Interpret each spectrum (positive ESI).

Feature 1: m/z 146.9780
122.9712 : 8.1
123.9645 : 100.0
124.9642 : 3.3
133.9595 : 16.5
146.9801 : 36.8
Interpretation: Reads as inorganic or metal-containing ion. Estimated probability 0.80. Eluted at 10.4 min.

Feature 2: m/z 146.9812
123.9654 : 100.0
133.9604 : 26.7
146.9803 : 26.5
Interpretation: Reads as inorganic or metal-containing ion. This scan alone may not settle the call. Estimated probability 0.64. Eluted at 10.2 min.

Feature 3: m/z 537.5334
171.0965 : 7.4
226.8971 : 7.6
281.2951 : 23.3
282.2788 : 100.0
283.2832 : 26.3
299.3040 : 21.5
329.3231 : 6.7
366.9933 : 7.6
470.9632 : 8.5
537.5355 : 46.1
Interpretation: Tentatively N-[2-(hexadecanoylamino)ethyl]hexadecanamide, CCCCCCCCCCCCCCCC(=O)NCCNC(=O)CCCCCCCCCCCCCCC or a related isomer (C34H68N2O2, [M+H]+). Class: Fatty Acyls. This scan alone may not settle the call. Estimated probability 0.63. Eluted at 10.4 min.
Peak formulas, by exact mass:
281.2951 C18H37N2+
282.2788 C18H36NO+
299.3040 C18H39N2O+
537.5355 precursor
Possible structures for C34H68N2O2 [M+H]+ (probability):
63% N-[2-(hexadecanoylamino)ethyl]hexadecanamide, CCCCCCCCCCCCCCCC(=O)NCCNC(=O)CCCCCCCCCCCCCCC
37% something else

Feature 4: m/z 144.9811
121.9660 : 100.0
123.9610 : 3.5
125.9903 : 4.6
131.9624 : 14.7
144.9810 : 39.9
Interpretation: Reads as inorganic or metal-containing ion. Estimated probability 0.80. Eluted at 9.9 min.

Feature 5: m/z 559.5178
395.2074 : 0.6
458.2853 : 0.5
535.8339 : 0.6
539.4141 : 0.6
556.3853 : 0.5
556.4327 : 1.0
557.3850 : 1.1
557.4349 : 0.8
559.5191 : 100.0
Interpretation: Tentative composition C34H68N2NaO2+. This ion alone may not settle the call. Eluted at 10.4 min.

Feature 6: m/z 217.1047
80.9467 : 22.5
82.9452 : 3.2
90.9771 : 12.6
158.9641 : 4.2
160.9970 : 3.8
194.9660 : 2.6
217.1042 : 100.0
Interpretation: Reads as inorganic or metal-containing ion. Estimated probability 0.80. Eluted at 10.5 min.

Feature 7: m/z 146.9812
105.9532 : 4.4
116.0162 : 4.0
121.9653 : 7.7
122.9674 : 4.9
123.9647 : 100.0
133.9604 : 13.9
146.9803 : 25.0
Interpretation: Reads as inorganic or metal-containing ion. Estimated probability 0.80. Eluted at 10.3 min.

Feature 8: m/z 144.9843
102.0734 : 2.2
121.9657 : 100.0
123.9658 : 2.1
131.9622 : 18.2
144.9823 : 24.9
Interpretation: Reads as inorganic or metal-containing ion. This scan alone may not settle the call. Estimated probability 0.67. Eluted at 10.0 min.

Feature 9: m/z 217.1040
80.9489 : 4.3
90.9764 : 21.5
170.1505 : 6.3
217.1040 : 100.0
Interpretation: Reads as inorganic or metal-containing ion. This scan alone may not settle the call. Estimated probability 0.72. Eluted at 10.1 min.

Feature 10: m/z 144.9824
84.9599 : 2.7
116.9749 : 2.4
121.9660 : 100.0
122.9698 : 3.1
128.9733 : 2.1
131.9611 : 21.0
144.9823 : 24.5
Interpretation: Reads as inorganic or metal-containing ion. Estimated probability 0.80. Eluted at 10.0 min.

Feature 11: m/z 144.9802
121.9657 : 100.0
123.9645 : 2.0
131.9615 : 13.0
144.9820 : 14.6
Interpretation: Reads as inorganic or metal-containing ion. Estimated probability 0.80. Eluted at 10.3 min.

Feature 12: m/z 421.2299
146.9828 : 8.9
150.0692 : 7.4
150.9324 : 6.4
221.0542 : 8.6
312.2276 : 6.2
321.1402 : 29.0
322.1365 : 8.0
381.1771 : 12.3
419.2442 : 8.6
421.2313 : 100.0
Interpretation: Composition C18H39NaO7P+; not identified further. This scan alone may not settle the call. Eluted at 10.1 min.

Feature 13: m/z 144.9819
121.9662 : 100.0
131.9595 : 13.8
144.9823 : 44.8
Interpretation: Reads as inorganic or metal-containing ion. Estimated probability 0.80. Eluted at 10.1 min.

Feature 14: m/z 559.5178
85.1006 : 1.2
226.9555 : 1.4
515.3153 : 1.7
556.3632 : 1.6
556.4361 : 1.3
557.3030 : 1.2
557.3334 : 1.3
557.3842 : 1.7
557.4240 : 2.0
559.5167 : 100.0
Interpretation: Composition C34H68N2NaO2+; not identified further. This ion alone may not settle the call. Eluted at 10.4 min.

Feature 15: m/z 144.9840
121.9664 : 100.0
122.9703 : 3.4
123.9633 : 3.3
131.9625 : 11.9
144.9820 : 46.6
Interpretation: Reads as inorganic or metal-containing ion. Estimated probability 0.80. Eluted at 10.2 min.

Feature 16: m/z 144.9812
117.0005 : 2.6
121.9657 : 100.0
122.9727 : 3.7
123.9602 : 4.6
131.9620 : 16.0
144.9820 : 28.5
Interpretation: Reads as inorganic or metal-containing ion. Estimated probability 0.80. Eluted at 10.2 min.

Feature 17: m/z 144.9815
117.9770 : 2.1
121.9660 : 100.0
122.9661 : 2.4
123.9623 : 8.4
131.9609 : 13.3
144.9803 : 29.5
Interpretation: Reads as inorganic or metal-containing ion. Estimated probability 0.80. Eluted at 10.2 min.

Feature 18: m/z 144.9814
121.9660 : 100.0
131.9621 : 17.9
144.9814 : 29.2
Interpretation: Tentative composition C2H7ClO3P+. Much of the strong signal is not assigned to this ion. Eluted at 10.3 min.

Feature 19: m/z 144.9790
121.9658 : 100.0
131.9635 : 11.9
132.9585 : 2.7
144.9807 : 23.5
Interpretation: Reads as inorganic or metal-containing ion. This scan alone may not settle the call. Estimated probability 0.61. Eluted at 9.9 min.

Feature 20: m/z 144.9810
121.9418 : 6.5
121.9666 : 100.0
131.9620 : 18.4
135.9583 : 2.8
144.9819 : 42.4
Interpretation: Reads as inorganic or metal-containing ion. Estimated probability 0.65. Eluted at 10.0 min.

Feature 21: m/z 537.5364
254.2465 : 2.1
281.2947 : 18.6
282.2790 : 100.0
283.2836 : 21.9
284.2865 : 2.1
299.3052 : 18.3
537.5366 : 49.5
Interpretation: Tentatively N-[2-(hexadecanoylamino)ethyl]hexadecanamide, CCCCCCCCCCCCCCCC(=O)NCCNC(=O)CCCCCCCCCCCCCCC or a related isomer (C34H68N2O2, [M+H]+). Class: Fatty Acyls. Estimated probability 0.68. Eluted at 10.4 min.
Peak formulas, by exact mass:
281.2947 C18H37N2+
282.2790 C18H36NO+
299.3052 C18H39N2O+
537.5366 precursor
Possible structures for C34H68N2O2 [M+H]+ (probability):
68% N-[2-(hexadecanoylamino)ethyl]hexadecanamide, CCCCCCCCCCCCCCCC(=O)NCCNC(=O)CCCCCCCCCCCCCCC
32% something else

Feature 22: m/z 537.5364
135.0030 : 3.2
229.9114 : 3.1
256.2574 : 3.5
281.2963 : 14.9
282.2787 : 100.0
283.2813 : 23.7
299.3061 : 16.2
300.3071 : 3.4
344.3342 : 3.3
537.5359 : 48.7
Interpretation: Tentatively N-[2-(hexadecanoylamino)ethyl]hexadecanamide, CCCCCCCCCCCCCCCC(=O)NCCNC(=O)CCCCCCCCCCCCCCC or a related isomer (C34H68N2O2, [M+H]+). Class: Fatty Acyls. This scan alone may not settle the call. Estimated probability 0.63. Eluted at 10.4 min.
Peak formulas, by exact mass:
281.2963 C18H37N2+
282.2787 C18H36NO+
299.3061 C18H39N2O+
537.5359 precursor
Possible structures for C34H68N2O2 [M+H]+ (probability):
63% N-[2-(hexadecanoylamino)ethyl]hexadecanamide, CCCCCCCCCCCCCCCC(=O)NCCNC(=O)CCCCCCCCCCCCCCC
37% something else

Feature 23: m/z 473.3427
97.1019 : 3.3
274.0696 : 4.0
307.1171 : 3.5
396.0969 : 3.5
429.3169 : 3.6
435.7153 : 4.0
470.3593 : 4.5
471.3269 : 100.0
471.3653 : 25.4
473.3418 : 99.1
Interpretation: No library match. Ranked ion formulas (unconfirmed): C33H45O2+ (35% of fragment height). Eluted at 10.1 min.

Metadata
Organism: Homo sapiens
Mass spectrometer: maXis impact HD
Method: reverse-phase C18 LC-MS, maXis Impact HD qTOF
Extract: 90% ethanol-water
Material: stool (fecal swab)
Dataset: American Gut Phase 1 - Metabolomics
MassIVE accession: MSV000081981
